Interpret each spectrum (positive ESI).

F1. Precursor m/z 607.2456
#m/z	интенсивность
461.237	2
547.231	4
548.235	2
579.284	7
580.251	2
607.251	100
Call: Best ion formula, uncertain: C32H40NaO10+. A better scan would help confirm this. It comes off at 1149 s.

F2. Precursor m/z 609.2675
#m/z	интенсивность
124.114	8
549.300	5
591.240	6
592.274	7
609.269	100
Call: Best ion formula, uncertain: C32H42NaO10+. A better scan would help confirm this. It comes off at 1206 s.

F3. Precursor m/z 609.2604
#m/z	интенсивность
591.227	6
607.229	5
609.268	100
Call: Best ion formula, uncertain: C32H42NaO10+. A better scan would help confirm this. It comes off at 1206 s.

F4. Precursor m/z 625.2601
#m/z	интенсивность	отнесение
137.131	8
538.273	9
565.240	6	C30H38NaO9+ (loss of C2H4O2)
581.277	11	C31H42NaO9+ (loss of CO2)
625.260	100	C32H42NaO11+ precursor
Call: Best ion formula, uncertain: C32H42NaO11+. It comes off at 1218 s.

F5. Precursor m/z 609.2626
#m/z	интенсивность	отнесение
498.269	1
531.240	2
532.262	1
549.243	1	C30H38NaO8+ (loss of C2H4O2)
551.211	1
559.220	1
560.224	1
577.217	1
591.261	12	C32H40NaO9+ (loss of H2O)
591.436	1
592.257	5
593.272	1
593.388	1
599.623	1
609.270	100	C32H42NaO10+ precursor
Call: Best ion formula, uncertain: C32H42NaO10+. A better scan would help confirm this. It comes off at 1241 s.

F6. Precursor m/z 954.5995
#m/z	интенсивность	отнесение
163.058	14
217.227	4
259.206	7	C18H27O+
261.212	9
286.333	5
325.126	4
333.234	9
334.248	4	C17H37NO3P+
335.255	64	C21H35O3+
336.262	13
337.271	14	C21H37O3+
338.293	4
595.460	10
596.491	5
613.478	100
614.481	46
615.476	10
954.597	9	C51H89NO13P+ precursor
Call: Best ion formula, uncertain: C51H89NO13P+. A better scan would help confirm this. It comes off at 1407 s.

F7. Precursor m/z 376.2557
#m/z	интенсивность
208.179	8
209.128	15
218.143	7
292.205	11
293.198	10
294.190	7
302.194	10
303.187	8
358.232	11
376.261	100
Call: Best ion formula, uncertain: C21H34N3O3+. A better scan would help confirm this. It comes off at 1434 s.

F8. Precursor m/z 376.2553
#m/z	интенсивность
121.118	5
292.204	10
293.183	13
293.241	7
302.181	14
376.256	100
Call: Best ion formula, uncertain: C21H34N3O3+. A better scan would help confirm this. It comes off at 1454 s.

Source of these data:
Organism or sample type: Eremophila ternifolia
Acquired on: micrOTOF-Q II
Sample metadata: material: leaf extract; phylogenetic clade: h3; setting: eremean
Study: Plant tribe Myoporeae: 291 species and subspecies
